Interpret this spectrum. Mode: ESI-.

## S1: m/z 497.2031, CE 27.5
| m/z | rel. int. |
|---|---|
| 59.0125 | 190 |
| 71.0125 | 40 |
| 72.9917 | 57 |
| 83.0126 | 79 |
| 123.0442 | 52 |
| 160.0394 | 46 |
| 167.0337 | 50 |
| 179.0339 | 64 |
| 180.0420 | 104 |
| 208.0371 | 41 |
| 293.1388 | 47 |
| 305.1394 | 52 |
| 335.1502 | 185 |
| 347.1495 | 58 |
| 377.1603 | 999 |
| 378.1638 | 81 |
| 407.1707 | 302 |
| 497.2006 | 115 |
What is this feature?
C24H33O11-; most likely C24H34O11 as [M-H]-. No structure assigned.
Peaks: 305.1394 C17H21O5-; 335.1502 C18H23O6-; 347.1495 C19H23O6-; 377.1603 C20H25O7-; 407.1707 C21H27O8- loss of C3H6O3; 497.2006 precursor

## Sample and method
Organism listed for the study: Citrus trifoliata
Acquired on: Q Exactive
Study: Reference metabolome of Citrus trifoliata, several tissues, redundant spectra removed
